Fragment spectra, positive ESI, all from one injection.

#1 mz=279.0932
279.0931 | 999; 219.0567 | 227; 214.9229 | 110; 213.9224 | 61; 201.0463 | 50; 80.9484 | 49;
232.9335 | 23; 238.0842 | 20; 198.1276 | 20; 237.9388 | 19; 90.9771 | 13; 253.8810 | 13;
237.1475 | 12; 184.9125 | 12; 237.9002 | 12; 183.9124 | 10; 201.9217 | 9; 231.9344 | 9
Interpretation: Composition C18H16OP+; not identified further. Retention 5.9 min.

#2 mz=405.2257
405.2259 | 999 = C22H30N4NaO2+ (precursor); 298.1531 | 106 = C15H21N3NaO2+; 272.1735 | 80 = C14H23N3NaO+; 306.2384 | 48; 328.0134 | 45; 306.2722 | 32;
306.2013 | 19; 87.0443 | 18 = C4H7O2+; 90.9770 | 16; 216.1416 | 15; 149.0237 | 14; 113.0118 | 11;
86.9979 | 10; 75.0241 | 10
Interpretation: Tentatively 1-benzyl-3-[6-(benzylcarbamoylamino)hexyl]urea, O=C(NCCCCCCNC(=O)NCc1ccccc1)NCc1ccccc1 (C22H30N4O2, [M+Na]+). Likely class: Benzene and substituted derivatives. This ion alone may not settle the call. Retention 5.7 min.

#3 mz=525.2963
170.0446 | 999 = C7H8NO4+; 152.0340 | 375 = C7H6NO3+; 138.0550 | 322 = C7H8NO2+; 216.1021 | 292 = C13H14NO2+; 218.0815 | 262 = C12H12NO3+; 306.2372 | 257;
244.0979 | 225 = C14H14NO3+; 314.1390 | 193 = C18H20NO4+; 235.1489 | 193 = C18H19+; 306.1960 | 187 = C17H26N2O3+•; 126.0551 | 178 = C6H8NO2+; 197.1328 | 169 = C15H17+;
192.0670 | 161; 131.0857 | 145 = C10H11+; 232.0973 | 140 = C13H14NO3+; 178.0875 | 127 = C10H12NO2+; 398.2122 | 125 = C27H28NO2+; 121.1015 | 122 = C9H13+
Interpretation: Ion formula probably C30H41N2O6+. This scan alone may not settle the call. Retention 6.1 min.
Possible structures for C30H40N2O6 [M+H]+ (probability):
  0.07 Ikarugamycin epoxide, COC(C)C1C(C)CC2C3CC4C=CC(=O)C5=C(O)C(CCCNC(=O)C=CCC4C2C2OC2C31)NC5=O
  0.05 COC(C)C1C(C)CC2C3CC4C=CC(=O)C56CC(CCNC(=O)C=CCC4C3C3OC3C21)C(NC5=O)O6
  0.03 COC(C)C1C(C)CC2C3CC4C=CC(=O)C5=C(O)C(CCCNC(=O)C=CCC4C3C3OC3C21)NC5=O (in silico)
  0.85 not listed

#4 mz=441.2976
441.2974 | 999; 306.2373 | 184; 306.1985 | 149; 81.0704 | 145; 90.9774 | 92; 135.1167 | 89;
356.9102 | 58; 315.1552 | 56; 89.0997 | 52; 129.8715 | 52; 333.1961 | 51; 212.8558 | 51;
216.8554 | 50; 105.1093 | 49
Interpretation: Ion formula probably C26H42NaO4+. This scan alone may not settle the call. Retention 6.1 min.

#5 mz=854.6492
149.0234 | 999 = C8H5O3+; 85.1018 | 565 = C6H13+; 127.1481 | 139 = C9H19+; 275.1631 | 90; 293.1747 | 77 = C17H25O4+; 167.0334 | 76 = C8H7O4+;
419.3157 | 40; 306.2482 | 39; 306.3414 | 20
Interpretation: [2M+NH4]+ of C26H42O4; a weak lead is Diisononyl phthalate, CC(C)CCCCCCOC(=O)c1ccccc1C(=O)OCCCCCCC(C)C or something close to it. Likely class: Benzene and substituted derivatives. This ion alone may not settle the call. Retention 6.4 min.

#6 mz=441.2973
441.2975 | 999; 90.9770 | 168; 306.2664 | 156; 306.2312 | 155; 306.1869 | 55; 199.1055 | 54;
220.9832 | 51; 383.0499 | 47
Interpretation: Ion formula probably C26H42NaO4+. This scan alone may not settle the call. Retention 5.7 min.

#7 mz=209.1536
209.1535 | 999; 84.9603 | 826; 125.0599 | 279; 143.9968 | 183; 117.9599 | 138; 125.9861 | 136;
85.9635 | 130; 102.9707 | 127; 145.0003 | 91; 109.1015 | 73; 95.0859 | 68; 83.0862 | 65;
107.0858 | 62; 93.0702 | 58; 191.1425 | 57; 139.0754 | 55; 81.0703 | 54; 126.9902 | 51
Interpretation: Composition C13H21O2+; not identified further. This scan alone may not settle the call. Some main peaks are unassigned, so the spectrum may be mixed. Retention 6.3 min.

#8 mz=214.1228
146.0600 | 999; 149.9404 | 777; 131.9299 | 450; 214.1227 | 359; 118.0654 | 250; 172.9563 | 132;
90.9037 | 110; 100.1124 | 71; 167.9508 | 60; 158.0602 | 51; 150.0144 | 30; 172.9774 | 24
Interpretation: Ion formula probably C14H16NO+. Retention 6.2 min.

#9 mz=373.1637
355.1538 | 999 = C21H23O5+ (H2O lost); 327.1490 | 230; 225.0545 | 169 = C14H9O3+; 243.0649 | 127 = C14H11O4+; 259.0867 | 103; 97.0653 | 73 = C6H9O+;
295.1342 | 62 = C19H19O3+ (C2H6O3 lost); 227.0697 | 49 = C14H11O3+; 355.2629 | 37; 258.0790 | 33; 277.1222 | 32; 90.9772 | 31;
323.1277 | 29; 239.0703 | 26; 281.1173 | 22
Interpretation: Ion C21H25O6+, likely [M+H]+ of C21H24O6; structure open. Retention 6.3 min.

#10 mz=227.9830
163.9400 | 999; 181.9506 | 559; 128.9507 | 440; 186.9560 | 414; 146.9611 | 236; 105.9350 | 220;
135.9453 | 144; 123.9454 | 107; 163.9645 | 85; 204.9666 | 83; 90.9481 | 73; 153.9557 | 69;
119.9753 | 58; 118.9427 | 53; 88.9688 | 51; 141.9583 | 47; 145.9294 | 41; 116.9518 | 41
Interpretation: Reads as inorganic or metal-containing ion. Retention 5.8 min.

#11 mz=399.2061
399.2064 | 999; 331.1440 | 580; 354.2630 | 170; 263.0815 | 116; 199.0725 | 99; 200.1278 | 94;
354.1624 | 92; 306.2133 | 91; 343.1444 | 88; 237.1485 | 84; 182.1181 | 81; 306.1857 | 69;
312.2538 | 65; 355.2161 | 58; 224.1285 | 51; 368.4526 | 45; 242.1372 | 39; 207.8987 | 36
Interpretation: Mass differences fit C4H8 to 343.1444, C5H8 to 331.1440. Retention 6.7 min.

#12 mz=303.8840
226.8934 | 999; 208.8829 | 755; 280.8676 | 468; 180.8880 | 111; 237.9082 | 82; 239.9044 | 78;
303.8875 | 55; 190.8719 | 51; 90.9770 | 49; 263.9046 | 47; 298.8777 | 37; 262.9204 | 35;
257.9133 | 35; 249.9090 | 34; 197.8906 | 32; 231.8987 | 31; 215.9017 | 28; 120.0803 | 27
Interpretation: Reads as inorganic or metal-containing ion. Retention 5.9 min.

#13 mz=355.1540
355.1544 | 999 = C21H23O5+ (precursor); 225.0553 | 251 = C14H9O3+; 308.8995 | 149; 309.2566 | 145; 243.0653 | 125 = C14H11O4+; 97.0652 | 96 = C6H9O+;
295.1323 | 74 = C19H19O3+ (C2H4O2 lost); 210.1846 | 69; 145.1007 | 66 = C11H13+; 227.0705 | 62 = C14H11O3+; 313.7377 | 52; 95.0862 | 52 = C7H11+;
310.2031 | 51; 109.1009 | 50 = C8H13+; 131.0871 | 49; 337.2524 | 46; 239.9532 | 44; 90.9771 | 43
Interpretation: Ion formula probably C21H23O5+. Retention 6.3 min.

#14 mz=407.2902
180.1019 | 999 = C10H14NO2+; 121.0650 | 367 = C8H9O+; 362.2330 | 326 = C21H32NO4+ (C2H7N lost); 138.0914 | 172 = C8H12NO+; 127.1121 | 124 = C8H15O+; 183.1382 | 59 = C11H19O2+;
320.2216 | 52 = C19H30NO3+ (C4H9NO lost); 109.1019 | 41 = C8H13+; 390.3848 | 20
Interpretation: Ion formula probably C23H39N2O4+. Retention 6.6 min.

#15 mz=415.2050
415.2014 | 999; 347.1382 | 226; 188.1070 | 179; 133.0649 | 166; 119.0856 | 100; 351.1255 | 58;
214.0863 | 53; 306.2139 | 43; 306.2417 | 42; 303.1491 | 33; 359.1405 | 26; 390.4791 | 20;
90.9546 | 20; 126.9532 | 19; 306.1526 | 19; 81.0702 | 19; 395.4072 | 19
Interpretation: Low-mass fragments fit 119.0856 C9H11+, 81.0702 C6H9+. Retention 6.5 min.

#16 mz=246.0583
246.0583 | 999 = C13H12NO2S+ (precursor); 231.0348 | 485 = C12H9NO2S+•; 230.0272 | 135 = C12H8NO2S+ (CH4 lost); 202.0321 | 134 = C11H8NOS+ (C2H4O lost); 216.0115 | 66 = C11H6NO2S+ (C2H6 lost); 214.0320 | 20 = C12H8NOS+ (CH4O lost);
205.0963 | 12
Interpretation: Ion C13H12NO2S+, likely [M+H]+ of C13H11NO2S; structure open. Retention 6.5 min.

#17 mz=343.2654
95.0164 | 999 = C2H7O2S+; 325.2554 | 807 = C20H37OS+ (H2O lost); 77.0060 | 376 = C2H5OS+; 95.0859 | 274 = C7H11+; 81.0705 | 231 = C6H9+; 109.1013 | 204 = C8H13+;
343.2669 | 152 = C20H39O2S+ (precursor); 261.1470 | 102; 83.0861 | 100 = C6H11+; 306.2775 | 91; 306.2490 | 83; 117.0376 | 74 = C5H9OS+;
97.1015 | 71 = C7H13+; 259.1712 | 71; 287.2038 | 70 = C16H31O2S+ (C4H8 lost); 123.1166 | 69 = C9H15+; 307.2448 | 65 = C20H35S+ (2 H2O lost); 247.2404 | 62
Interpretation: Ion C20H39O2S+, likely [M+H]+ of C20H38O2S; structure open. Retention 6.4 min.
Possible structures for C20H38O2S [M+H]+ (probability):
  0.18 CCCCCC=CCC=CCCCCCCCCS(=O)CCO (in silico)
  0.82 not listed

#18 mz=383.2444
143.1179 | 999 = C7H15N2O+; 276.1705 | 423 = C15H22N3O2+ (piece *C(=O)NCCCCCCNC(=O)NCc1ccccc1); 91.0547 | 410 = C7H7+ benzyl/tropylium; 108.0811 | 247 = C7H10N+ (piece *NCc1ccccc1); 250.1911 | 145 = C14H24N3O+ (piece *NCCCCCCNC(=O)NCc1ccccc1); 348.1421 | 86;
126.0915 | 56 = C7H12NO+; 383.2440 | 51 = C22H31N4O2+ (precursor); 100.1126 | 37; 83.0861 | 27; 117.1387 | 25; 98.0967 | 22
Interpretation: [M+H]+ of C22H30N4O2, probably 1-benzyl-3-[6-(benzylcarbamoylamino)hexyl]urea, O=C(NCCCCCCNC(=O)NCc1ccccc1)NCc1ccccc1. Likely class: Benzene and substituted derivatives. Retention 5.7 min.
Possible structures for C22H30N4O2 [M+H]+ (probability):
  0.74 1-benzyl-3-[6-(benzylcarbamoylamino)hexyl]urea, O=C(NCCCCCCNC(=O)NCc1ccccc1)NCc1ccccc1
  0.26 not listed

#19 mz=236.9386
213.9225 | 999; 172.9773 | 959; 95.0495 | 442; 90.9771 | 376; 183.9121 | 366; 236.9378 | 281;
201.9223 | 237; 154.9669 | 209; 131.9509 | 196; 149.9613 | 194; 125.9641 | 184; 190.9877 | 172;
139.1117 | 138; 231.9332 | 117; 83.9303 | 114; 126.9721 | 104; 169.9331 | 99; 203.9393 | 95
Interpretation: Reads as inorganic or metal-containing ion. Retention 5.8 min.

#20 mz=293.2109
293.2109 | 999 = C18H29O3+ (precursor); 251.1641 | 269 = C15H23O3+ (C3H6 lost); 149.0235 | 160; 153.0545 | 81 = C8H9O3+; 80.9483 | 66; 195.1019 | 44 = C11H15O3+ (C7H14 lost);
209.1532 | 41 = C13H21O2+ (C5H8O lost); 111.0444 | 39 = C6H7O2+; 107.0859 | 35 = C8H11+; 163.1481 | 32 = C12H19+; 90.9772 | 30; 81.0703 | 28 = C6H9+;
209.1176 | 28 = C12H17O3+ (C6H12 lost); 149.0959 | 26 = C10H13O+; 97.1015 | 25 = C7H13+; 165.0907 | 25 = C10H13O2+; 135.0800 | 23 = C9H11O+; 191.1432 | 22 = C13H19O+
Interpretation: Ion formula probably C18H29O3+. Retention 6.0 min.

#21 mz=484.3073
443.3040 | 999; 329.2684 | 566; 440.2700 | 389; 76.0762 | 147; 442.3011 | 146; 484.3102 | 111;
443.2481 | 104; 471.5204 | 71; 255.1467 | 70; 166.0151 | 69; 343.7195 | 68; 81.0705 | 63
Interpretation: Low-mass fragments fit 81.0705 C6H9+, 76.0762 C3H10NO+. Retention 6.3 min.

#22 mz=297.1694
237.1485 | 999 = C14H21O3+ (C2H4O2 lost); 279.1955 | 253; 90.9771 | 226; 255.1590 | 202 = C14H23O4+ (C2H2O lost); 232.9278 | 192; 163.1481 | 147 = C12H19+;
297.1686 | 128 = C16H25O5+ (precursor); 250.9384 | 121; 191.1432 | 99 = C13H19O+; 153.0549 | 86 = C8H9O3+; 167.0699 | 71 = C9H11O3+; 84.9603 | 56;
155.0702 | 51 = C8H11O3+; 107.0858 | 45 = C8H11+; 125.0598 | 42 = C7H9O2+; 135.1167 | 37; 176.9383 | 35; 83.0862 | 34
Interpretation: Ion C16H25O5+, likely [M+H]+ of C16H24O5; structure open. Retention 5.9 min.

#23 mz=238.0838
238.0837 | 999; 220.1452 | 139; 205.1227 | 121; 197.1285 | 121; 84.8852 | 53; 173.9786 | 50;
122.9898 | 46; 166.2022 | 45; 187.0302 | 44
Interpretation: Composition C13H13NNaO2+; not identified further. This ion alone may not settle the call. Retention 6.1 min.

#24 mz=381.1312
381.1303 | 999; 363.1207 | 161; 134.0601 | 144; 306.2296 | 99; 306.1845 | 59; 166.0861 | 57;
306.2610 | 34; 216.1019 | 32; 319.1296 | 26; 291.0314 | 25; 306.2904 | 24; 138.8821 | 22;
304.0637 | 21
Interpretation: Ion formula probably C20H22NaO6+. This scan alone may not settle the call. Retention 5.8 min.

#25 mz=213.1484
139.0753 | 999 = C8H11O2+ (C4H10O lost); 172.1694 | 295; 213.1482 | 263 = C12H21O3+ (precursor); 97.0652 | 99 = C6H9O+; 84.9602 | 93; 111.0807 | 50 = C7H11O+;
125.9861 | 28; 143.9966 | 27; 148.9436 | 24; 130.1588 | 23; 113.0599 | 22; 121.0648 | 22;
130.9329 | 20
Interpretation: Ion C12H21O3+, likely [M+H]+ of C12H20O3; structure open. Retention 5.8 min.

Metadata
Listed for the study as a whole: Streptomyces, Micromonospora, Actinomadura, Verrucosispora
Mass spectrometer: Q Exactive
Run details: method: Q Exactive, C18, positive mode; time: 7 days; strain: PTE-081; extract: ethyl acetate; material: bacterial culture crude extract; medium: medium A1
Data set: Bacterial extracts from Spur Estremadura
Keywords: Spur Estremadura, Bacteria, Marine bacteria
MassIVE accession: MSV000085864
